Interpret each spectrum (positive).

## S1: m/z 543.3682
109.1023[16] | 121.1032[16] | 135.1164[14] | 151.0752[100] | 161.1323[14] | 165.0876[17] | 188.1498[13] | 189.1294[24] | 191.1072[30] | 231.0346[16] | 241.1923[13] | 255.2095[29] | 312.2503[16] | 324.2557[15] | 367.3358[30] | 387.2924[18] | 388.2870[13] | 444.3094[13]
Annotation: Best ion formula, uncertain: C33H51O6+. (p = 0.55). tR 503 s.
Peaks:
- m/z 109.1023 C8H13+
- m/z 135.1164 C10H15+
- m/z 151.0752 C9H11O2+
- m/z 161.1323 C12H17+
- m/z 191.1072 C12H15O2+
- m/z 241.1923 C18H25+
- m/z 255.2095 C19H27+
- m/z 367.3358 C27H43+
- m/z 387.2924 C25H39O3+

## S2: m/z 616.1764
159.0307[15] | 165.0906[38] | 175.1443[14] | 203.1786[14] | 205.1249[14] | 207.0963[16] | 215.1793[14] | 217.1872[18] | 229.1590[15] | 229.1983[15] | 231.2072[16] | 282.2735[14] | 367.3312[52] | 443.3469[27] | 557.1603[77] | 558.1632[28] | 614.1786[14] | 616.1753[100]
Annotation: No formula scored well. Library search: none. tR 504 s.

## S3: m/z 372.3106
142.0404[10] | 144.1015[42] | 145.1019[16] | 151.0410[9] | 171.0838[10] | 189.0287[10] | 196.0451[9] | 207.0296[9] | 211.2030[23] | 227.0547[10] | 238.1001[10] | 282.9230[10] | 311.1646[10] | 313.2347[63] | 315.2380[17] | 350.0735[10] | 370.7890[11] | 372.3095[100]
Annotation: Best ion formula, uncertain: C21H42NO4+. tR 519 s.

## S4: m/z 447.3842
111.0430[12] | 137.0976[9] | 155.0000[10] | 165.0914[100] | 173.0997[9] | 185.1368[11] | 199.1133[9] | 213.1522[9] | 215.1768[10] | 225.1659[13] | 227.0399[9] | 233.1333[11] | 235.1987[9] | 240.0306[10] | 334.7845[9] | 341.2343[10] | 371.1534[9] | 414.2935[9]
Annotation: Best ion formula, uncertain: C29H51O3+. (p = 0.66). tR 524 s.
Peaks:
- m/z 111.0430 C6H7O2+
- m/z 165.0914 C10H13O2+
- m/z 199.1133 C14H15O+
- m/z 215.1768 C16H23+
Structure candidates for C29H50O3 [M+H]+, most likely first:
- Tocopherylquinone, CC1=C(C)C(=O)C(CCC(C)(O)CCCC(C)CCCC(C)CCCC(C)C)=C(C)C1=O (0.25)
- 13-hydroxy-alpha-tocopherol, Cc1c(C)c2c(c(C)c1O)CCC(C)(CCCC(C)CCCC(C)CCCC(C)CO)O2 (0.09)
- not listed (0.66)

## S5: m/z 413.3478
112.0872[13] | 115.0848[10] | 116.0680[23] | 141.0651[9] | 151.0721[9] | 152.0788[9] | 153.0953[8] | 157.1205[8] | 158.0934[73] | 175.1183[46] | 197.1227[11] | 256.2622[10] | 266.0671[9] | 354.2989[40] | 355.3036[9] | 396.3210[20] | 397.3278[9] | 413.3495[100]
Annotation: [M+H]+ of C22H44N4O3; probably C16:0 N-Acyl Arginine, CCCCCCCCCCCCCCCC(=O)NC(CCCN=C(N)N)C(=O)O or a near isomer. Class: Carboxylic acids and derivatives. (p = 0.79). tR 525 s.
Peaks:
- m/z 112.0872 C5H10N3+
- m/z 115.0848 C5H11N2O+
- m/z 141.0651 C6H9N2O2+
- m/z 175.1183 C6H15N4O2+
- m/z 256.2622 C16H34NO+
- m/z 354.2989 C21H40NO3+ (CH5N3 lost)
- m/z 396.3210 C22H42N3O3+ (NH3 lost)
- m/z 413.3495 C22H45N4O3+ (precursor)
Structure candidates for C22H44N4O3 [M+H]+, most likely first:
- C16:0 N-Acyl Arginine, CCCCCCCCCCCCCCCC(=O)NC(CCCN=C(N)N)C(=O)O (0.79)
- not listed (0.21)

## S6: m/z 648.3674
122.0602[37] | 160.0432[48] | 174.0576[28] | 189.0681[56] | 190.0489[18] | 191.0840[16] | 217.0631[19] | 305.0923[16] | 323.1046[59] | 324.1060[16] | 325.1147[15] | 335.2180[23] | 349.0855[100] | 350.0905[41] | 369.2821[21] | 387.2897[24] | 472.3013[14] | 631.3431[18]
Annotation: Losses from the precursor: NH3 to 631.3431. Ranked ion formulas (unconfirmed): C34H54N3O7S+, score 0.13. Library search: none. tR 527 s.

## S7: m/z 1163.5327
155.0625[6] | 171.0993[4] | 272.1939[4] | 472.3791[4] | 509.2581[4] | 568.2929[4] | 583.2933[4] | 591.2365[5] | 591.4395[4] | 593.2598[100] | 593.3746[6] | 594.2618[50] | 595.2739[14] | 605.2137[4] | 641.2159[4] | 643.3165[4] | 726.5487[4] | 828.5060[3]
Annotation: The ion is C68H76N4NaO12+. Another ion of the same compound would help confirm this. Some main peaks are unassigned, so the spectrum may be mixed. tR 570 s.

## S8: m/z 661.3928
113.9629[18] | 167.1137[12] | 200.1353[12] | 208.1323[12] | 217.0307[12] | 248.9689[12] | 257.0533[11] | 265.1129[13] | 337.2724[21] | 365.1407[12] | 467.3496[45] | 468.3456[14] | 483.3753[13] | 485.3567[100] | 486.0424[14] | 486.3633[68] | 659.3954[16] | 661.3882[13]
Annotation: Best ion formula, uncertain: C35H58NaO10+. This scan alone may not settle the call. (p = 0.75). tR 582 s.
Peaks:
- m/z 217.0307 C6H10NaO7+
- m/z 483.3753 C30H52NaO3+
- m/z 485.3567 C29H50NaO4+
- m/z 661.3882 C35H58NaO10+ (precursor)

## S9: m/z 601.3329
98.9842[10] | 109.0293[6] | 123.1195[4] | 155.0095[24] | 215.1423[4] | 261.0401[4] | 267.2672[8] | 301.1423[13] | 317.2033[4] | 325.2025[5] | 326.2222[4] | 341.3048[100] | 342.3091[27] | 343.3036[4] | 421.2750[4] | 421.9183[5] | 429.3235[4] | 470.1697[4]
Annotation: Likely the lipid LPI 18:0 (C27H53O12P, [M+H]+). (p = 0.72). tR 594 s.
Peaks:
- m/z 98.9842 H4O4P+
- m/z 109.0293 C6H5O2+
- m/z 155.0095 C3H8O5P+
- m/z 215.1423 C15H19O+
- m/z 261.0401 C13H9O6+
- m/z 267.2672 C18H35O+
- m/z 325.2025 C18H29O5+
- m/z 341.3048 C21H41O3+
- m/z 421.2750 C21H41O8+

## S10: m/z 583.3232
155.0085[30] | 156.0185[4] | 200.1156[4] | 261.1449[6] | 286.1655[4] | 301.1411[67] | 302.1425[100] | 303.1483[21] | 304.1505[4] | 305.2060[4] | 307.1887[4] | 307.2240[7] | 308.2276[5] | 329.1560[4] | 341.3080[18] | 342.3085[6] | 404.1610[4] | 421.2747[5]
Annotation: Tentatively the lipid LPI 18:0 (C27H53O12P, [M+H-H2O]+). Another ion of the same compound would help confirm this. (p = 0.56). tR 595 s.
Peaks:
- m/z 155.0085 C3H8O5P+
- m/z 261.1449 C16H21O3+
- m/z 307.1887 C18H27O4+
- m/z 307.2240 C19H31O3+
- m/z 329.1560 C16H25O7+

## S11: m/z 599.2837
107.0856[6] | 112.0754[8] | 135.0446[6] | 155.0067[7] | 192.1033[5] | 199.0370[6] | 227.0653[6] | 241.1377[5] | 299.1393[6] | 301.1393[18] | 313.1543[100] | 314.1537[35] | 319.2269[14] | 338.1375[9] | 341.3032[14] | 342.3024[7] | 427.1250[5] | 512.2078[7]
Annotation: C34H39N4O6+; most likely C34H38N4O6 as [M+H]+. No structure assigned. Class: Tetrapyrroles and derivatives. This scan alone may not settle the call. (p = 0.86). tR 609 s.
Peaks:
- m/z 107.0856 C8H11+
- m/z 112.0754 C6H10NO+
- m/z 135.0446 C8H7O2+
- m/z 155.0067 C5H3N2O4+
- m/z 192.1033 C11H14NO2+
- m/z 227.0653 C9H11N2O5+
- m/z 241.1377 C8H21N2O6+
- m/z 313.1543 C18H21N2O3+
- m/z 314.1537 C22H20NO+
- m/z 319.2269 C20H31O3+
- m/z 338.1375 C20H20NO4+
- m/z 427.1250 C25H19N2O5+
- m/z 512.2078 C31H30NO6+ (C3H9N3 lost)
Structure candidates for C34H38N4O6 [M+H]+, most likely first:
- C=CC1=C(C)C(=Cc2[nH]c(Cc3[nH]c(C=C4NC(=O)C(C)=C4C=C)c(C)c3CCC(=O)O)c(CCC(=O)OC)c2C)NC1=O (0.06)
- C=CC1=C(C)C(=O)NC1=Cc1[nH]c(C(C)c2[nH]c(C=C3NC(=O)C(C)=C3C=C)c(C)c2CCC(=O)O)c(CCC(=O)O)c1C (0.05)
- C=CC1=C(C)C(=O)NC1=Cc1[nH]c(Cc2[nH]c(C=C3NC(=O)C(C)=C3C=C)c(C)c2CCC(=O)OC)c(CCC(=O)O)c1C (0.04)
- C=CC1=C(C)C(=Cc2[nH]c(Cc3[nH]c(C=C4NC(=O)C(C)=C4C=C)c(C)c3CCC(=O)OC)c(CCC(=O)O)c2C)NC1=O (0.04)
- C=CC1=C(C)C(=Cc2[nH]c(C(C)c3[nH]c(C=C4NC(=O)C(C)=C4C=C)c(C)c3CCC(=O)O)c(CCC(=O)O)c2C)NC1=O (in silico) (0.03)
- not listed (0.78)

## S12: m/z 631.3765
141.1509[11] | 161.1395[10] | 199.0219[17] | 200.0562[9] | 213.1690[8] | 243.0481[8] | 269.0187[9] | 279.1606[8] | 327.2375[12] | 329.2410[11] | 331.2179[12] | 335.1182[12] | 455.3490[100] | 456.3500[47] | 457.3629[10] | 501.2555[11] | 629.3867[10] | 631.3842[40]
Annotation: Losses from the precursor: C6H8O6 to 455.3490. Low-mass fragments fit 161.1395 C6H17N4O+. No formula scored well. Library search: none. tR 618 s.

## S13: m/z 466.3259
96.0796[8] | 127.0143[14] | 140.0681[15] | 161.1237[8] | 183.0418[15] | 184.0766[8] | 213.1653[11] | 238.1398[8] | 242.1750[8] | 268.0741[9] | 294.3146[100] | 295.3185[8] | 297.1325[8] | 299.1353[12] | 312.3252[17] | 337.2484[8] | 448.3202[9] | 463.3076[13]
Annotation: Tentatively the lipid LPE O-18:1 (C23H48NO6P, [M+H]+). (p = 0.58). tR 618 s.
Peaks:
- m/z 96.0796 C6H10N+
- m/z 127.0143 C2H8O4P+
- m/z 213.1653 C16H21+
- m/z 242.1750 C13H24NO3+
- m/z 294.3146 C20H40N+
- m/z 312.3252 C20H42NO+
- m/z 337.2484 C17H38O4P+
- m/z 448.3202 C23H47NO5P+ (H2O lost)

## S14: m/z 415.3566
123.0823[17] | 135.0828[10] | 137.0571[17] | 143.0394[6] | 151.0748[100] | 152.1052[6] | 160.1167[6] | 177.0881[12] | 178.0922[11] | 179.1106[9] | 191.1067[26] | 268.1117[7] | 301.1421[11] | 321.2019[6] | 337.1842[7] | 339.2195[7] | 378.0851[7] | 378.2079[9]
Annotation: Best ion formula, uncertain: C28H47O2+. (p = 0.72). tR 619 s.
Peaks:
- m/z 151.0748 C9H11O2+
- m/z 191.1067 C12H15O2+
Structure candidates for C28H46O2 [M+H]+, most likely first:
- CC(C)=CCCC(C)CCCC(C)CCCC1(C)CCc2cc(O)c(C)c(C)c2O1 (0.08)
- CC(C)=CCCC(C)CCCC(C)CCCC1(C)CCc2c(C)c(O)cc(C)c2O1 (0.05)
- CC(=CCCC(C)CCCC1(C)CCc2cc(O)c(C)c(C)c2O1)CCCC(C)C (0.04)
- CC(=CCCC(C)CCCC1(C)CCc2c(C)c(O)cc(C)c2O1)CCCC(C)C (0.04)
- CC(=CCCC1(C)CCc2cc(O)c(C)c(C)c2O1)CCCC(C)CCCC(C)C (0.03)
- not listed (0.76)

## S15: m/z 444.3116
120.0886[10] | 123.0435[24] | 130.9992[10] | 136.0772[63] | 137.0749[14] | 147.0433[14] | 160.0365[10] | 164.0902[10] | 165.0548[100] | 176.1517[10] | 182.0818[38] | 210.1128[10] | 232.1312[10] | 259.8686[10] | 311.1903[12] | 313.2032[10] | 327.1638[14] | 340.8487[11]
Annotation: C27H42NO4+; most likely C27H41NO4 as [M+H]+. No structure assigned. Class: Carboxylic acids and derivatives. (p = 0.84). tR 635 s.
Peaks:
- m/z 123.0435 C7H7O2+
- m/z 147.0433 C9H7O2+
- m/z 164.0902 C6H14NO4+
- m/z 165.0548 C9H9O3+
- m/z 182.0818 C9H12NO3+
- m/z 210.1128 C11H16NO3+
- m/z 232.1312 C14H18NO2+

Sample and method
Listed for the study as a whole: Homo sapiens, Rattus norvegicus
Acquired on: maXis
Preparation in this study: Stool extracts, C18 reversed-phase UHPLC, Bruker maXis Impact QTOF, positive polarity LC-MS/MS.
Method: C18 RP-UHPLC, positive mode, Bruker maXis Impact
Material: stool
Study: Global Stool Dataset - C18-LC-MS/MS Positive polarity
